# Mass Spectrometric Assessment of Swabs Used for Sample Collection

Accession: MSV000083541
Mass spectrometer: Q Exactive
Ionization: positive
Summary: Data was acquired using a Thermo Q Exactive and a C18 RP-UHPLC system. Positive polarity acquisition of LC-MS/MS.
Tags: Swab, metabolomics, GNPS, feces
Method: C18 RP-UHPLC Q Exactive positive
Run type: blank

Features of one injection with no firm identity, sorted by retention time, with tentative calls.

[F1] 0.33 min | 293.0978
'293.0985': 857 "C10H17N2O8+ (precursor)"
'187.9460': 618
'167.9745': 913
'160.0607': 9999 "C6H10NO4+ (*CCN(CC(=O)O)CC(=O)O)"
'132.0657': 6244 "C5H10NO3+"
'131.9744': 1952
'114.0548': 745 "C5H8NO2+"
'113.9639': 4094
'88.0394': 568 "C3H6NO2+"
'86.0603': 649 "C4H8NO+"
Call: Likely EDTA, O=C(O)CN(CCN(CC(=O)O)CC(=O)O)CC(=O)O (C10H16N2O8, [M+H]+). Likely class: Carboxylic acids and derivatives.
Structure candidates for C10H16N2O8 [M+H]+, most likely first: EDTA, O=C(O)CN(CCN(CC(=O)O)CC(=O)O)CC(=O)O: 89%; not listed: 11%

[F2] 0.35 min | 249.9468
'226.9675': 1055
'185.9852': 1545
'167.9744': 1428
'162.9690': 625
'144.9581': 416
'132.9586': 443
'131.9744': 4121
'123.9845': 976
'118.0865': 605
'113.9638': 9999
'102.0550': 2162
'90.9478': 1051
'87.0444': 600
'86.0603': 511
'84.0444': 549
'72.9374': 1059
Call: Likely inorganic or metal-containing ion.

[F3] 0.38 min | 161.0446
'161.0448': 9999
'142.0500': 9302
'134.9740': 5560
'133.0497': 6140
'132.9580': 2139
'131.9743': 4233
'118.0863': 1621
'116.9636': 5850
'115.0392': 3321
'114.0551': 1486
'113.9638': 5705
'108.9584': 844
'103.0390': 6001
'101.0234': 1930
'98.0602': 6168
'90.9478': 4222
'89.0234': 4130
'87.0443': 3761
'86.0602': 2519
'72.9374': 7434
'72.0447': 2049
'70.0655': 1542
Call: Neutral losses: CO to 133.0497, CH2O2 to 115.0392, C2H4O2 to 101.0234, C2H2O3 to 87.0443. Fragments with one fitting formula: 133.0497 C5H9O4+, 115.0392 C5H7O3+, 103.0390 C4H7O3+, 101.0234 C4H5O3+, 98.0602 C5H8NO+, 89.0234 C3H5O3+, 87.0443 C4H7O2+. No confident formula. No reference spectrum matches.

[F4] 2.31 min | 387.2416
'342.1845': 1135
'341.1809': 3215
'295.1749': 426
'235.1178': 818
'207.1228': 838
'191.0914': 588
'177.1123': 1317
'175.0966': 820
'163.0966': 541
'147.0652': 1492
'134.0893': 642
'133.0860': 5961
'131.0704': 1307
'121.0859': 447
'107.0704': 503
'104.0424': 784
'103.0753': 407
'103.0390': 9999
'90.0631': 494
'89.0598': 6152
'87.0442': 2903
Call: Tentative composition C16H36NO9+. The selected precursor is its M+1 isotope peak.

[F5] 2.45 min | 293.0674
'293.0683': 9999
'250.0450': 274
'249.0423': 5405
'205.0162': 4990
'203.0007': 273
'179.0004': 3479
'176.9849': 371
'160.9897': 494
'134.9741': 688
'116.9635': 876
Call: Reads as iron adduct ion (FeC8H19N3O5+).

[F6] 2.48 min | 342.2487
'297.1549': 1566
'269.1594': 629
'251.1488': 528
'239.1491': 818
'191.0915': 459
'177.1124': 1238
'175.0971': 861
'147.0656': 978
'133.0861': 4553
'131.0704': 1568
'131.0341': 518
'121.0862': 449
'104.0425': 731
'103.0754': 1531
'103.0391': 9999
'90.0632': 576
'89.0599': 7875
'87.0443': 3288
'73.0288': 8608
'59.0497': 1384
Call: Fragments with one fitting formula: 131.0704 C6H11O3+, 131.0341 C5H7O4+, 103.0754 C5H11O2+, 103.0391 C4H7O3+, 89.0599 C4H9O2+, 87.0443 C4H7O2+, 73.0288 C3H5O2+, 59.0497 C3H7O+. Possible markers: 89.0599 (polyethylene glycol unit). No confident formula. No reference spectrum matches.

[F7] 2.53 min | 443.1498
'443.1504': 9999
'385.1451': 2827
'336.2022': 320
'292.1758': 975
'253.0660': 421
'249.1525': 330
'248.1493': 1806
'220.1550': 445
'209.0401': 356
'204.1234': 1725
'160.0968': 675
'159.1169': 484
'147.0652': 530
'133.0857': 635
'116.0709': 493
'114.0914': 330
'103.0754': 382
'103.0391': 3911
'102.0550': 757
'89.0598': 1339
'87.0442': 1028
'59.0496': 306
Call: Fragments with one fitting formula: 160.0968 C7H14NO3+, 159.1169 C12H15+, 116.0709 C5H10NO2+, 114.0914 C6H12NO+, 103.0754 C5H11O2+, 103.0391 C4H7O3+, 102.0550 C4H8NO2+, 89.0598 C4H9O2+, 87.0442 C4H7O2+, 59.0496 C3H7O+. Possible markers: 89.0598 (polyethylene glycol unit). No confident formula. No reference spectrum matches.

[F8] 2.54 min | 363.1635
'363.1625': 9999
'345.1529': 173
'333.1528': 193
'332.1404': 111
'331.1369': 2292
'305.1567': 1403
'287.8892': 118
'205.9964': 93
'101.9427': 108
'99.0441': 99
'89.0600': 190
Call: Neutral losses: CH4O to 331.1369. Fragments with one fitting formula: 89.0600 C4H9O2+. Candidate ion formulas, none certain: C20H27O4S+ (73% of fragment height). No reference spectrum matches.
